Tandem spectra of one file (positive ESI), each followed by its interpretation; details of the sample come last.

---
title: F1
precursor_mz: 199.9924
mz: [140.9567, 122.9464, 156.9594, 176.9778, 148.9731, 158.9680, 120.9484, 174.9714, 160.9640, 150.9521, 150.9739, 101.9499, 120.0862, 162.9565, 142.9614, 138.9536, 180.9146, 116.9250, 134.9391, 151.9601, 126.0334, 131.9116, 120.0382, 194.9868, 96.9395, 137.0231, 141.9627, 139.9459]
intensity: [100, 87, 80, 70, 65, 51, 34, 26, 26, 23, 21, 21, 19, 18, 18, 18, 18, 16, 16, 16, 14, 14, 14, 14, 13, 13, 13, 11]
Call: Reads as inorganic or metal-containing ion. Eluted at 5.1 min.

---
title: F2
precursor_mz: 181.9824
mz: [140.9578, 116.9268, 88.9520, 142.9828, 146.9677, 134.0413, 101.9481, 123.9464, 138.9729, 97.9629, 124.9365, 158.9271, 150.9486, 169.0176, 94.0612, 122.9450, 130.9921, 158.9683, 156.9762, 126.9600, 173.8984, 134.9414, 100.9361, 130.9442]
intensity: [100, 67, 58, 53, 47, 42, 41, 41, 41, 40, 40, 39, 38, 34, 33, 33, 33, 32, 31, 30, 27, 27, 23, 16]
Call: Reads as inorganic or metal-containing ion. Eluted at 5.1 min.

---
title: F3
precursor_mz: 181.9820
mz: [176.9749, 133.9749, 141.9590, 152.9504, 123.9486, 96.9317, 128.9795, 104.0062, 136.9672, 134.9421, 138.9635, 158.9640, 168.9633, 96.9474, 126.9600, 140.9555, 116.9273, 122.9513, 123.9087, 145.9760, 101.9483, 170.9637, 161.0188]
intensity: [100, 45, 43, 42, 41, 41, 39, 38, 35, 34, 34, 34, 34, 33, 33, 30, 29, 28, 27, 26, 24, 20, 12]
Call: Reads as inorganic or metal-containing ion. Eluted at 5.1 min.

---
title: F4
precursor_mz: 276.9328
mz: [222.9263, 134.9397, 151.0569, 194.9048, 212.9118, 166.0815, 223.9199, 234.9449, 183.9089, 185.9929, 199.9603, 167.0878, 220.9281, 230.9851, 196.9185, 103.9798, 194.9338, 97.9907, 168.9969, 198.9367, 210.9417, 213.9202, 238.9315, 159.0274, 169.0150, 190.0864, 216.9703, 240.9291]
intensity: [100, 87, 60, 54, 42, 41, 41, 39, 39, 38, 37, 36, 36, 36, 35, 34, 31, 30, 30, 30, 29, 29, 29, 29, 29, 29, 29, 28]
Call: Best ion formula, uncertain: C7H5Cl3N2NaO2+. Much of the strong signal is not assigned to this ion. Eluted at 5.3 min.

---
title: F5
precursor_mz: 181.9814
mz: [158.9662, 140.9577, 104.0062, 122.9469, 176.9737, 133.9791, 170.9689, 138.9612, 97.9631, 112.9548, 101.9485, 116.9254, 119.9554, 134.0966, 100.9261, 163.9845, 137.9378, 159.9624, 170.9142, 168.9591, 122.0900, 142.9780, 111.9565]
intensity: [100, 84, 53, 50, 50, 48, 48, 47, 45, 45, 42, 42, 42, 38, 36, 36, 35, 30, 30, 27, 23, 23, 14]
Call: Reads as inorganic or metal-containing ion. Eluted at 5.3 min.

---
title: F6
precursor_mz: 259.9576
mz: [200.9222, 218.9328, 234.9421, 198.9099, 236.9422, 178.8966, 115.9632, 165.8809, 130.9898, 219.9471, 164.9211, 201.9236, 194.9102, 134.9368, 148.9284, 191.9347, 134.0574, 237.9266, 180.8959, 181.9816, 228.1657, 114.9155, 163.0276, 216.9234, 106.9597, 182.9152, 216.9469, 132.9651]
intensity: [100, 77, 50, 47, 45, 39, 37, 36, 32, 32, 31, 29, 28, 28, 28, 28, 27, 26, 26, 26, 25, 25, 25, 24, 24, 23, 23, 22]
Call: Reads as inorganic or metal-containing ion. Eluted at 5.8 min.

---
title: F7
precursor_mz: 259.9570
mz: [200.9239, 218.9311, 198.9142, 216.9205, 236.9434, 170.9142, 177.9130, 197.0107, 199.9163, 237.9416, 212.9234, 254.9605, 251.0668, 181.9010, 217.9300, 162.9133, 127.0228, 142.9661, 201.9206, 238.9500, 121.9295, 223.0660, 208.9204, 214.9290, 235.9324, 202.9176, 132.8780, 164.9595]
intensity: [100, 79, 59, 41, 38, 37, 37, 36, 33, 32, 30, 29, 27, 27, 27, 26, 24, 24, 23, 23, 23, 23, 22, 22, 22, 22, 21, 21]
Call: Reads as inorganic or metal-containing ion. Eluted at 5.8 min.

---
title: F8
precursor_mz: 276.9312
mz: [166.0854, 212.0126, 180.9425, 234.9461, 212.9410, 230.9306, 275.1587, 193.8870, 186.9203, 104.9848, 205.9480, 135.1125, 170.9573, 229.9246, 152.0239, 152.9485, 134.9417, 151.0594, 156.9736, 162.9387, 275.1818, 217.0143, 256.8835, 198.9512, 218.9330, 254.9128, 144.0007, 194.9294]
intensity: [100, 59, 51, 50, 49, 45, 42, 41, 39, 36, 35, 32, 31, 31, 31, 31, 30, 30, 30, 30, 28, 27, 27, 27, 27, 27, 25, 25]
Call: Reads as inorganic or metal-containing ion. Eluted at 5.9 min.

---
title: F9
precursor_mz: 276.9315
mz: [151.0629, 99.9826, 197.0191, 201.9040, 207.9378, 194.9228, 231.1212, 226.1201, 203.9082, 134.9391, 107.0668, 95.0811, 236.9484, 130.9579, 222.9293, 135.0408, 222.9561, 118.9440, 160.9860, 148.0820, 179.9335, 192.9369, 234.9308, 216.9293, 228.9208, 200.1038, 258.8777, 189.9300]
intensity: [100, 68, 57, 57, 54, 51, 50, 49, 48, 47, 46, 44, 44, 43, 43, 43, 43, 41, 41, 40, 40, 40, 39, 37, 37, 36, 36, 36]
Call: Reads as inorganic or metal-containing ion. Eluted at 5.9 min.

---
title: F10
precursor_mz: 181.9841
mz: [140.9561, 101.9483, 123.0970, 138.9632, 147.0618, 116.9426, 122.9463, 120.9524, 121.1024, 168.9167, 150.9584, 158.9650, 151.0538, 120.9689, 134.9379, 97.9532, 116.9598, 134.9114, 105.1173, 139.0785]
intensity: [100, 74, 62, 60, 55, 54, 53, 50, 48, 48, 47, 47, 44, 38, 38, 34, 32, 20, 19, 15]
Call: Reads as inorganic or metal-containing ion. Eluted at 6.1 min.

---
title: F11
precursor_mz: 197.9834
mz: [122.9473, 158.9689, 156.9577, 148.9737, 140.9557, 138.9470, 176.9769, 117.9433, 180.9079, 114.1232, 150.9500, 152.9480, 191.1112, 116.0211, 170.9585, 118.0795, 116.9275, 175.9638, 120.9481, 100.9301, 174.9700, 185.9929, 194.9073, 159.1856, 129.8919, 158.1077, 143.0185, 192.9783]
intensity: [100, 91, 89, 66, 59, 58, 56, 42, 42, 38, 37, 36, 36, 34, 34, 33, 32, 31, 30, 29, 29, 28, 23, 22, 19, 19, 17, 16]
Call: Reads as inorganic or metal-containing ion. Eluted at 6.3 min.

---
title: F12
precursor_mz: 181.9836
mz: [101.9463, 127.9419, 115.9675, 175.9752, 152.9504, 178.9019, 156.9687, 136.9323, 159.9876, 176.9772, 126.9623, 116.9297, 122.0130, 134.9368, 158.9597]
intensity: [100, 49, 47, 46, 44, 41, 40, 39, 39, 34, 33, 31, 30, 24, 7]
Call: Reads as inorganic or metal-containing ion. Eluted at 6.5 min.

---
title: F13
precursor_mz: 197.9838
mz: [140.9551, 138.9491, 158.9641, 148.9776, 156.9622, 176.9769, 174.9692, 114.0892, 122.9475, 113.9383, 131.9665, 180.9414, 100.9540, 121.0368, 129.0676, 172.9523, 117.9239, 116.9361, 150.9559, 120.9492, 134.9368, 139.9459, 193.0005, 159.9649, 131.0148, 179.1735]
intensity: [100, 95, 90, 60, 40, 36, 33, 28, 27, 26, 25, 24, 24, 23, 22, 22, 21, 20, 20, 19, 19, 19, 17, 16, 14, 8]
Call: Reads as inorganic or metal-containing ion. Eluted at 6.6 min.

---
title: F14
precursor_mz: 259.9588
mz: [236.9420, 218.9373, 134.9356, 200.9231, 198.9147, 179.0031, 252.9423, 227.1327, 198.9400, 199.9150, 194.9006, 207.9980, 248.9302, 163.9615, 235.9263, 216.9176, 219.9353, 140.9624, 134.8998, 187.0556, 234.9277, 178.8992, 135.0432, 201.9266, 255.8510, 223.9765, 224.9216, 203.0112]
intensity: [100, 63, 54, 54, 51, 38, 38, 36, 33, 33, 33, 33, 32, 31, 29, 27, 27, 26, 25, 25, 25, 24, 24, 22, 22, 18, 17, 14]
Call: Reads as inorganic or metal-containing ion. Eluted at 6.9 min.

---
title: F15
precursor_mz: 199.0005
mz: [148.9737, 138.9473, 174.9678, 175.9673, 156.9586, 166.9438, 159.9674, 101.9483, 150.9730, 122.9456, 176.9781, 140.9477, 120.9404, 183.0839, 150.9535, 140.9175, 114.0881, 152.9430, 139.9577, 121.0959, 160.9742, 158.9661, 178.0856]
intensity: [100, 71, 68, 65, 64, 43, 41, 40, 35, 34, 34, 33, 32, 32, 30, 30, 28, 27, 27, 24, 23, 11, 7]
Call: Reads as inorganic or metal-containing ion. Eluted at 7.7 min.

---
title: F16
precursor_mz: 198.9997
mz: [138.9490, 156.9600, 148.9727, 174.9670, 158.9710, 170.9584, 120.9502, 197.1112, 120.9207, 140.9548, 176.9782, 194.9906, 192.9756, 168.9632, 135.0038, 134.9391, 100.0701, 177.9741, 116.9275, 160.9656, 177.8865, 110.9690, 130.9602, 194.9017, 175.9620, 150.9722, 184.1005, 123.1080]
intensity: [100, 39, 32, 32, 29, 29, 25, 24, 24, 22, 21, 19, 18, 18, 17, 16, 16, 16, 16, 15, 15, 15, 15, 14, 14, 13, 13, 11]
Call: Reads as inorganic or metal-containing ion. Eluted at 7.7 min.

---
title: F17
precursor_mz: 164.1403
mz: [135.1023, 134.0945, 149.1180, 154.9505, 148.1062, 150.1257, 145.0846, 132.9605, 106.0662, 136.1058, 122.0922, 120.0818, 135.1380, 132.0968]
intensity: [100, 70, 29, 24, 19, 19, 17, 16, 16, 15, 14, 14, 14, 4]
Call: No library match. No formula scored well. Mass differences fit C3H6 to 122.0922. Eluted at 7.9 min.

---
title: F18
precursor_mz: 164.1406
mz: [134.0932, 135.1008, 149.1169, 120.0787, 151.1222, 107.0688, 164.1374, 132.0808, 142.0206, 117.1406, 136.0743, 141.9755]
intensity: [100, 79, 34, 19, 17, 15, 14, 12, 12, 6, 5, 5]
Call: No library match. Candidate ion formulas, none certain: C6H18N3O2+, score 0.30. Eluted at 8.1 min.

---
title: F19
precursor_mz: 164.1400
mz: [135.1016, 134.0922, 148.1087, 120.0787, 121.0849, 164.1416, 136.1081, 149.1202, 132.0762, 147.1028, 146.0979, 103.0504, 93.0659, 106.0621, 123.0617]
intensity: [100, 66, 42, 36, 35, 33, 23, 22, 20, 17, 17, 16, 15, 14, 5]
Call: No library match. Candidate ion formulas, none certain: C6H18N3O2+, score 0.25. Mass differences fit C2H4 to 136.1081. Eluted at 8.6 min.

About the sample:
Acquired on: maXis
Study design: Mucus samples from cystic fibrosis patients (paired lung and sinus), non-CF sinusitis patients and healthy controls were profiled by LC-MS/MS. The design allows comparing sample site (lung vs sinus) within patients.
Run type: blank
Project: CF sinusitis samples
Tags: cystic fibrosis, sinusitis, sputum
